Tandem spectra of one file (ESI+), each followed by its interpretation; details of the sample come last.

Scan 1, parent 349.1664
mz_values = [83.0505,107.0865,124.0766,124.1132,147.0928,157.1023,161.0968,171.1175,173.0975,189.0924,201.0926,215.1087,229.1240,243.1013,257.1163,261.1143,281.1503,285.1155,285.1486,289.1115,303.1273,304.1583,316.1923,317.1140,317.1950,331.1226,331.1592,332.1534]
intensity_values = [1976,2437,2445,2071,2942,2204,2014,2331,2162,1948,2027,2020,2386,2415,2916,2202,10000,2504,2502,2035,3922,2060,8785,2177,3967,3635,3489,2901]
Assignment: C19H25O6+; most likely C19H24O6 as [M+H]+. No structure assigned. RT 305 s.

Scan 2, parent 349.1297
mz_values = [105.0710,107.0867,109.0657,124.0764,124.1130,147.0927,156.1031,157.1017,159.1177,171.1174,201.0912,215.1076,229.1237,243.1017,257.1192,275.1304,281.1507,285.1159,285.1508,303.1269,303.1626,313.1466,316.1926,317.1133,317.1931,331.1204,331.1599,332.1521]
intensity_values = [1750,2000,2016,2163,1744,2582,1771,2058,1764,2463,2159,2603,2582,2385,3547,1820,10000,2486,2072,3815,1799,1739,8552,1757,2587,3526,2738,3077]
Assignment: C18H21O7+; most likely C18H20O7 as [M+H]+. No structure assigned. RT 306 s.

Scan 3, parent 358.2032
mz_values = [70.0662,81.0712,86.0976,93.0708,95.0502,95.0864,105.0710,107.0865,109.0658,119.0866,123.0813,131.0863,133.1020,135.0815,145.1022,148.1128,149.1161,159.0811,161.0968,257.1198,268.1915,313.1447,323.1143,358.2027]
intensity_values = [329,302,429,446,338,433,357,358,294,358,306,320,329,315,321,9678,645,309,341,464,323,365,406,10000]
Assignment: Tentative composition C21H28NO4+. Confidence 0.89. RT 306 s.
Peak formulas, by exact mass: m/z 86.0976 C5H12N+; m/z 93.0708 C7H9+; m/z 95.0864 C7H11+; m/z 148.1128 C10H14N+; m/z 257.1198 C16H17O3+; m/z 358.2027 precursor

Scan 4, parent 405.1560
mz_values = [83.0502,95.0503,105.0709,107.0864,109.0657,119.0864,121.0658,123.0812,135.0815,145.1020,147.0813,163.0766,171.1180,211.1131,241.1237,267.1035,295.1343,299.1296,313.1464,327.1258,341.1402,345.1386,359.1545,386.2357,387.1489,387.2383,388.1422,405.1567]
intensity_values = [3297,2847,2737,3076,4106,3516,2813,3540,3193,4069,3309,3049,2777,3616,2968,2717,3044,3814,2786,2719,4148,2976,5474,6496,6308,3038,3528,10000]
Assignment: Tentative composition C21H25O8+. Confidence 0.61. RT 307 s.
Peak formulas, by exact mass: m/z 83.0502 C5H7O+; m/z 95.0503 C6H7O+; m/z 105.0709 C8H9+; m/z 107.0864 C8H11+; m/z 109.0657 C7H9O+; m/z 119.0864 C9H11+; m/z 121.0658 C8H9O+; m/z 145.1020 C11H13+; m/z 147.0813 C10H11O+; m/z 163.0766 C10H11O2+; m/z 171.1180 C13H15+; m/z 211.1131 C15H15O+; m/z 241.1237 C16H17O2+; m/z 267.1035 C17H15O3+; m/z 295.1343 C19H19O3+; m/z 299.1296 C18H19O4+; m/z 313.1464 C19H21O4+ loss of C2H4O4; m/z 327.1258 C19H19O5+ loss of C2H6O3; m/z 341.1402 C20H21O5+ loss of CH2O2 + H2O; m/z 405.1567 precursor

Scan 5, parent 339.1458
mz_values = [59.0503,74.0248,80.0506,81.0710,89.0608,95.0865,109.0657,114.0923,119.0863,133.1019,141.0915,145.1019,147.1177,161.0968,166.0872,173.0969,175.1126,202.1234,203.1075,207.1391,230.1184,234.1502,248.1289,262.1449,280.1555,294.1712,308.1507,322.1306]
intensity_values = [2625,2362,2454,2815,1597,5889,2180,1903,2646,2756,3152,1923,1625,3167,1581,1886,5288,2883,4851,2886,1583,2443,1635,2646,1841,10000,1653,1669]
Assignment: C17H23O7+; most likely C17H22O7 as [M+H]+. No structure assigned. A better scan would help confirm this. Confidence 0.85. RT 308 s.
Peak formulas, by exact mass: m/z 59.0503 C3H7O+; m/z 81.0710 C6H9+; m/z 89.0608 C4H9O2+; m/z 95.0865 C7H11+; m/z 109.0657 C7H9O+; m/z 119.0863 C9H11+; m/z 141.0915 C8H13O2+; m/z 145.1019 C11H13+; m/z 147.1177 C11H15+; m/z 161.0968 C11H13O+; m/z 173.0969 C12H13O+; m/z 175.1126 C12H15O+; m/z 203.1075 C13H15O2+; m/z 207.1391 C13H19O2+

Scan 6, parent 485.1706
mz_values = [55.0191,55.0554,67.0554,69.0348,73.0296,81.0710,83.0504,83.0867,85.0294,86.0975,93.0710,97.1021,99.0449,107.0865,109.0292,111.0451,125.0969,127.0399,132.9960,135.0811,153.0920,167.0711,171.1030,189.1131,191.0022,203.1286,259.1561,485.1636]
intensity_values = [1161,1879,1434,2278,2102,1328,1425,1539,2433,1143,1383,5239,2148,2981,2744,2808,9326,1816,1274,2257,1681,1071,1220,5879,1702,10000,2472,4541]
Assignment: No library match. No formula scored well. Low-mass fragments fit 171.1030 C9H15O3+, 127.0399 C6H7O3+, 111.0451 C6H7O2+, 107.0865 C8H11+, 99.0449 C5H7O2+, 97.1021 C7H13+, 93.0710 C7H9+, 86.0975 C5H12N+, 85.0294 C4H5O2+, 83.0867 C6H11+, 83.0504 C5H7O+, 81.0710 C6H9+, 73.0296 C3H5O2+, 69.0348 C4H5O+, 67.0554 C5H7+, 55.0554 C4H7+, 55.0191 C3H3O+. RT 308 s.

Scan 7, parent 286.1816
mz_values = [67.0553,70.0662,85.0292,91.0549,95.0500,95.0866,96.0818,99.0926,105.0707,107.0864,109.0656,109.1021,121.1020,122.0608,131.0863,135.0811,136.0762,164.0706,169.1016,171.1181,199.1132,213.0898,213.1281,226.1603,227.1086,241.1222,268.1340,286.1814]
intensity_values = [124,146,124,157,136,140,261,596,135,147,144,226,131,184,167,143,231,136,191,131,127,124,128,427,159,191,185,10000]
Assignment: Composition C18H24NO2+; not identified further. A better scan would help confirm this. Confidence 0.95. RT 311 s.
Peak formulas, by exact mass: m/z 67.0553 C5H7+; m/z 70.0662 C4H8N+; m/z 85.0292 C4H5O2+; m/z 91.0549 C7H7+; m/z 95.0500 C6H7O+; m/z 95.0866 C7H11+; m/z 96.0818 C6H10N+; m/z 105.0707 C8H9+; m/z 107.0864 C8H11+; m/z 109.0656 C7H9O+; m/z 109.1021 C8H13+; m/z 122.0608 C7H8NO+; m/z 131.0863 C10H11+; m/z 136.0762 C8H10NO+; m/z 164.0706 C9H10NO2+; m/z 169.1016 C13H13+; m/z 171.1181 C13H15+; m/z 199.1132 C14H15O+ loss of C4H9NO; m/z 213.1281 C15H17O+ loss of C3H7NO; m/z 226.1603 C16H20N+ loss of C2H4O2; m/z 227.1086 C15H15O2+ loss of C3H9N; m/z 286.1814 precursor

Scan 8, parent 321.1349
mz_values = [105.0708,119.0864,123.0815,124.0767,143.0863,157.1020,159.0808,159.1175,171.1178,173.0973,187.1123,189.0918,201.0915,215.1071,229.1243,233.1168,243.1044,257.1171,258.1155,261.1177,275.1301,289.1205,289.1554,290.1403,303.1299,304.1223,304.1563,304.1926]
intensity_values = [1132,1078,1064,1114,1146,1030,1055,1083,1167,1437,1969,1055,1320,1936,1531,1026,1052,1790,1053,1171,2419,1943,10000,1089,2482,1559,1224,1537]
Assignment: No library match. No formula scored well. Mass differences fit CH2O2 to 275.1301, C5H8O4 to 189.0918, C6H10O5 to 159.0808. Low-mass fragments fit 171.1178 C13H15+, 159.1175 C12H15+, 157.1020 C12H13+, 143.0863 C11H11+, 124.0767 C7H10NO+, 119.0864 C9H11+, 105.0708 C8H9+. RT 311 s.

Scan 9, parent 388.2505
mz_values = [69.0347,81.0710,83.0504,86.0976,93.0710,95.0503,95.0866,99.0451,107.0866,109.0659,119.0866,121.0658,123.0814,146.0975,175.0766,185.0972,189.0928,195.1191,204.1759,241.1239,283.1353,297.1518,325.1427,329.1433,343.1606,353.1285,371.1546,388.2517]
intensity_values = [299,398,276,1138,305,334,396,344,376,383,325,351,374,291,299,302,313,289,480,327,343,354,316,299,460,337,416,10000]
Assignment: Tentative composition C23H34NO4+. Confidence 0.87. RT 311 s.
Chance of each structure for C23H30O4 [M+NH4]+: 0.27 Nestoron, C=C1CC2C3CCC4=CC(=O)CCC4C3CCC2(C)C1(OC(C)=O)C(C)=O; 0.73 something else
Peak formulas, by exact mass: m/z 69.0347 C4H5O+; m/z 81.0710 C6H9+; m/z 83.0504 C5H7O+; m/z 86.0976 C5H12N+; m/z 93.0710 C7H9+; m/z 95.0503 C6H7O+; m/z 95.0866 C7H11+; m/z 99.0451 C5H7O2+; m/z 107.0866 C8H11+; m/z 109.0659 C7H9O+; m/z 119.0866 C9H11+; m/z 121.0658 C8H9O+; m/z 146.0975 C10H12N+; m/z 175.0766 C11H11O2+; m/z 185.0972 C13H13O+; m/z 189.0928 C12H13O2+; m/z 195.1191 C15H15+; m/z 204.1759 C14H22N+; m/z 241.1239 C16H17O2+; m/z 388.2517 precursor

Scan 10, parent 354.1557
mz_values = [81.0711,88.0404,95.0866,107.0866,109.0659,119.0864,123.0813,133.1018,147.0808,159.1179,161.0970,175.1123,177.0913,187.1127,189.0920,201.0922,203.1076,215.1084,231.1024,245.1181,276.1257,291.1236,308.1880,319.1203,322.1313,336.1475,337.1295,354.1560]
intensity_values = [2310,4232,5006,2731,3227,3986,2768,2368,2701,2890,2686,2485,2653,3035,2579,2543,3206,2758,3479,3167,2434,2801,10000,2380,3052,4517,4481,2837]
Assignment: Composition C17H24NO7+; not identified further. Confidence 0.99. RT 312 s.
Peak formulas, by exact mass: m/z 81.0711 C6H9+; m/z 88.0404 C3H6NO2+; m/z 95.0866 C7H11+; m/z 107.0866 C8H11+; m/z 109.0659 C7H9O+; m/z 119.0864 C9H11+; m/z 147.0808 C10H11O+; m/z 159.1179 C12H15+; m/z 161.0970 C11H13O+; m/z 175.1123 C12H15O+; m/z 177.0913 C11H13O2+; m/z 187.1127 C13H15O+; m/z 189.0920 C12H13O2+; m/z 201.0922 C13H13O2+; m/z 203.1076 C13H15O2+; m/z 215.1084 C14H15O2+; m/z 231.1024 C14H15O3+; m/z 245.1181 C15H17O3+; m/z 276.1257 C15H18NO4+ loss of C2H6O3; m/z 291.1236 C16H19O5+ loss of CH5NO2; m/z 319.1203 C17H19O6+ loss of H2O + NH3; m/z 322.1313 C16H20NO6+ loss of CH4O; m/z 336.1475 C17H22NO6+ loss of H2O; m/z 337.1295 C17H21O7+ loss of NH3; m/z 354.1560 precursor

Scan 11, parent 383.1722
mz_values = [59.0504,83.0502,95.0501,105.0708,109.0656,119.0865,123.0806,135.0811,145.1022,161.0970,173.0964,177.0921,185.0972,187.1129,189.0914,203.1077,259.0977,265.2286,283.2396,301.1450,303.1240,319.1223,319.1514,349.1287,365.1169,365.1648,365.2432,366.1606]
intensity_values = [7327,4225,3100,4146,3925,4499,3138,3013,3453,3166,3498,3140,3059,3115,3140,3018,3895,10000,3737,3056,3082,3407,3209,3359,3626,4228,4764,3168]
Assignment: C19H27O8+; most likely C19H26O8 as [M+H]+. No structure assigned. Confidence 0.76. RT 313 s.
Peak formulas, by exact mass: m/z 59.0504 C3H7O+; m/z 83.0502 C5H7O+; m/z 95.0501 C6H7O+; m/z 105.0708 C8H9+; m/z 109.0656 C7H9O+; m/z 119.0865 C9H11+; m/z 145.1022 C11H13+; m/z 161.0970 C11H13O+; m/z 173.0964 C12H13O+; m/z 177.0921 C11H13O2+; m/z 185.0972 C13H13O+; m/z 187.1129 C13H15O+; m/z 189.0914 C12H13O2+; m/z 203.1077 C13H15O2+; m/z 301.1450 C18H21O4+ loss of CH6O4; m/z 303.1240 C17H19O5+ loss of C2H8O3; m/z 349.1287 C18H21O7+ loss of CH6O

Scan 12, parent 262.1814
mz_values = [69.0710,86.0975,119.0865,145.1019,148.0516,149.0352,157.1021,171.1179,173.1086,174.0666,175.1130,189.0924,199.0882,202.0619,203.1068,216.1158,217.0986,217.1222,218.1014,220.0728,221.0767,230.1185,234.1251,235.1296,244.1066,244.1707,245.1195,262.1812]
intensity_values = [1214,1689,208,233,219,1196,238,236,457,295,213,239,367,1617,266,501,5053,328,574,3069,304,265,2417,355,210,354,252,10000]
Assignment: Tentative composition C16H24NO2+. RT 314 s.

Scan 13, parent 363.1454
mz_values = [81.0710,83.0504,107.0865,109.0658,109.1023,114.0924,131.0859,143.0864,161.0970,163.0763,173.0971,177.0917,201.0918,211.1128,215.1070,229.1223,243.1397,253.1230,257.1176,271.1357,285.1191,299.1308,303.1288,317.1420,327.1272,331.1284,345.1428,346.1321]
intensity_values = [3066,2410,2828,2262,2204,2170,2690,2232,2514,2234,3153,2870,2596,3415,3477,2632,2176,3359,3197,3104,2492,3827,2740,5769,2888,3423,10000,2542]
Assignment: C19H23O7+; most likely C19H22O7 as [M+H]+. No structure assigned. Confidence 0.78. RT 315 s.
Chance of each structure for C19H22O7 [M+H]+: 0.15 Nagilactone C, CC(C)c1oc(=O)cc2c1C(O)C1OC(=O)C3(C)C(O)C4OC4C2(C)C13; 0.85 something else
Peak formulas, by exact mass: m/z 81.0710 C6H9+; m/z 83.0504 C5H7O+; m/z 107.0865 C8H11+; m/z 109.0658 C7H9O+; m/z 109.1023 C8H13+; m/z 131.0859 C10H11+; m/z 143.0864 C11H11+; m/z 161.0970 C11H13O+; m/z 163.0763 C10H11O2+; m/z 173.0971 C12H13O+; m/z 177.0917 C11H13O2+; m/z 201.0918 C13H13O2+; m/z 211.1128 C15H15O+; m/z 215.1070 C14H15O2+; m/z 229.1223 C15H17O2+; m/z 243.1397 C16H19O2+; m/z 253.1230 C17H17O2+; m/z 257.1176 C16H17O3+; m/z 271.1357 C17H19O3+ loss of C2H4O4; m/z 299.1308 C18H19O4+ loss of CH2O2 + H2O; m/z 317.1420 C18H21O5+ loss of CH2O2

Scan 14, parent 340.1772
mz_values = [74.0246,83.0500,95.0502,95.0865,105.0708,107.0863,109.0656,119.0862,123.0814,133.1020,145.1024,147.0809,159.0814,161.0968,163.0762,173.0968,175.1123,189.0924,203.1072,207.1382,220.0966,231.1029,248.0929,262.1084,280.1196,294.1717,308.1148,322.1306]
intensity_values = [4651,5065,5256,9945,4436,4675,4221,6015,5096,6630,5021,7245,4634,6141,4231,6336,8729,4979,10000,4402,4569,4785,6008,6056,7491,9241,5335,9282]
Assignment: C17H26NO6+; most likely C17H25NO6 as [M+H]+. No structure assigned. Confidence 0.84. RT 315 s.
Peak formulas, by exact mass: m/z 74.0246 C2H4NO2+; m/z 83.0500 C5H7O+; m/z 95.0502 C6H7O+; m/z 95.0865 C7H11+; m/z 105.0708 C8H9+; m/z 107.0863 C8H11+; m/z 109.0656 C7H9O+; m/z 119.0862 C9H11+; m/z 145.1024 C11H13+; m/z 147.0809 C10H11O+; m/z 159.0814 C11H11O+; m/z 161.0968 C11H13O+; m/z 163.0762 C10H11O2+; m/z 173.0968 C12H13O+; m/z 175.1123 C12H15O+; m/z 189.0924 C12H13O2+; m/z 203.1072 C13H15O2+; m/z 207.1382 C13H19O2+; m/z 231.1029 C14H15O3+; m/z 262.1084 C14H16NO4+ loss of C3H10O2; m/z 280.1196 C14H18NO5+ loss of C3H8O; m/z 294.1717 C16H24NO4+ loss of CH2O2

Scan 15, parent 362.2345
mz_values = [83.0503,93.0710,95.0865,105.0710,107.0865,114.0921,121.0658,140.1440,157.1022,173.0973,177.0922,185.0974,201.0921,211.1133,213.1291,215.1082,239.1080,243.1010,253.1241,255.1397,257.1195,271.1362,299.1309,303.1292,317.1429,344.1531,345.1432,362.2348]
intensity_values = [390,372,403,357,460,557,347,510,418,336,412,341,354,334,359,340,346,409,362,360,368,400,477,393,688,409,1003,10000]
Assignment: Tentative composition C21H32NO4+. Confidence 0.88. RT 315 s.
Peak formulas, by exact mass: m/z 83.0503 C5H7O+; m/z 93.0710 C7H9+; m/z 95.0865 C7H11+; m/z 105.0710 C8H9+; m/z 107.0865 C8H11+; m/z 114.0921 C6H12NO+; m/z 121.0658 C8H9O+; m/z 140.1440 C9H18N+; m/z 157.1022 C12H13+; m/z 173.0973 C12H13O+; m/z 177.0922 C11H13O2+; m/z 185.0974 C13H13O+; m/z 201.0921 C13H13O2+; m/z 213.1291 C15H17O+; m/z 215.1082 C14H15O2+; m/z 362.2348 precursor

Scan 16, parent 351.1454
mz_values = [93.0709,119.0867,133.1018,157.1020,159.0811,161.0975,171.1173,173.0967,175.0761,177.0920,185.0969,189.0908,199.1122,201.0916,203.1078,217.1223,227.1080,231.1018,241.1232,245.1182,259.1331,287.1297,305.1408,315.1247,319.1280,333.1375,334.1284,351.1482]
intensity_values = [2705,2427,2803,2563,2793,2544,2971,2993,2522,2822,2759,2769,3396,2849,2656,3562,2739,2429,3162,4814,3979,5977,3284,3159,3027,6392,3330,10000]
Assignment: C18H23O7+; most likely C18H22O7 as [M+H]+. No structure assigned. Confidence 0.90. RT 315 s.
Peak formulas, by exact mass: m/z 93.0709 C7H9+; m/z 119.0867 C9H11+; m/z 157.1020 C12H13+; m/z 159.0811 C11H11O+; m/z 161.0975 C11H13O+; m/z 171.1173 C13H15+; m/z 173.0967 C12H13O+; m/z 175.0761 C11H11O2+; m/z 177.0920 C11H13O2+; m/z 185.0969 C13H13O+; m/z 199.1122 C14H15O+; m/z 201.0916 C13H13O2+; m/z 203.1078 C13H15O2+; m/z 217.1223 C14H17O2+; m/z 227.1080 C15H15O2+; m/z 231.1018 C14H15O3+; m/z 241.1232 C16H17O2+; m/z 245.1182 C15H17O3+; m/z 259.1331 C16H19O3+ loss of C2H4O4; m/z 287.1297 C17H19O4+ loss of CH2O2 + H2O; m/z 305.1408 C17H21O5+ loss of CH2O2; m/z 315.1247 C18H19O5+ loss of 2 H2O; m/z 351.1482 precursor

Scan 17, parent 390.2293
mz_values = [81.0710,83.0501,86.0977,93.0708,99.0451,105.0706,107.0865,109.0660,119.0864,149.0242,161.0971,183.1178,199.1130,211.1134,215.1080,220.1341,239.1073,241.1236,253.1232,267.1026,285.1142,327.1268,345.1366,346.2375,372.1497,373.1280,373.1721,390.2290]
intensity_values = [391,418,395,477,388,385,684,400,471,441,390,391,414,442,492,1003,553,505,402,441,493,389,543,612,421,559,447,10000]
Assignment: Tentative composition C22H32NO5+. Confidence 0.87. RT 316 s.
Chance of each structure for C22H28O5 [M+NH4]+: 0.09 Pyrethrin II, C=CC=CCC1=C(C)C(OC(=O)C2C(C=C(C)C(=O)OC)C2(C)C)CC1=O; 0.03 CC=CC=CC1=C(C)C(OC(=O)C2C(C=C(C)C(=O)OC)C2(C)C)CC1=O; 0.88 something else
Peak formulas, by exact mass: m/z 81.0710 C6H9+; m/z 83.0501 C5H7O+; m/z 86.0977 C5H12N+; m/z 93.0708 C7H9+; m/z 99.0451 C5H7O2+; m/z 105.0706 C8H9+; m/z 107.0865 C8H11+; m/z 109.0660 C7H9O+; m/z 119.0864 C9H11+; m/z 149.0242 C8H5O3+; m/z 161.0971 C11H13O+; m/z 183.1178 C14H15+; m/z 199.1130 C14H15O+; m/z 211.1134 C15H15O+; m/z 215.1080 C14H15O2+; m/z 220.1341 C13H18NO2+; m/z 241.1236 C16H17O2+; m/z 390.2290 precursor

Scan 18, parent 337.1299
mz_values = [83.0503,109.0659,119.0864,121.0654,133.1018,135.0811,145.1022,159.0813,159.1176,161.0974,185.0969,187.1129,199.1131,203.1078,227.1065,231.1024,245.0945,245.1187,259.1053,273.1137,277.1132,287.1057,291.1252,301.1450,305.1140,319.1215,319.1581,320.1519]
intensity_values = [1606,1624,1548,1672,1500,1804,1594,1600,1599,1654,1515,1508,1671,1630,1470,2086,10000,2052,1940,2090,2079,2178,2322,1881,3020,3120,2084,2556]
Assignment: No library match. No formula scored well. Mass differences fit CH2O2 to 291.1252, CH2O2 + H2O to 273.1137, C6H8O6 to 161.0974. Low-mass fragments fit 159.1176 C12H15+, 145.1022 C11H13+, 119.0864 C9H11+, 109.0659 C7H9O+, 83.0503 C5H7O+. RT 317 s.

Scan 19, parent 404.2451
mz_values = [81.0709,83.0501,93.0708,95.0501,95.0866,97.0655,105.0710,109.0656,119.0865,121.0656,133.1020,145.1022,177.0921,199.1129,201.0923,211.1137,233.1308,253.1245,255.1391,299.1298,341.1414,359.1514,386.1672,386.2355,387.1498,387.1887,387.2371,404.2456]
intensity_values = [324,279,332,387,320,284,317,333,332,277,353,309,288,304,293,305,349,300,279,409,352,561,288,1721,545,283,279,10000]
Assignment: Tentative composition C23H34NO5+. Confidence 0.88. RT 318 s.
Peak formulas, by exact mass: m/z 81.0709 C6H9+; m/z 83.0501 C5H7O+; m/z 93.0708 C7H9+; m/z 95.0501 C6H7O+; m/z 95.0866 C7H11+; m/z 97.0655 C6H9O+; m/z 105.0710 C8H9+; m/z 109.0656 C7H9O+; m/z 119.0865 C9H11+; m/z 121.0656 C8H9O+; m/z 145.1022 C11H13+; m/z 177.0921 C11H13O2+; m/z 199.1129 C14H15O+; m/z 201.0923 C13H13O2+; m/z 211.1137 C15H15O+; m/z 255.1391 C17H19O2+; m/z 386.2355 C23H32NO4+ loss of H2O; m/z 404.2456 precursor

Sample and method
Source given for the study: environmental samples
Sample metadata: material: algae extract 45% in marine DOM; method: laboratory 12; extract: PPL solid-phase extraction
Title: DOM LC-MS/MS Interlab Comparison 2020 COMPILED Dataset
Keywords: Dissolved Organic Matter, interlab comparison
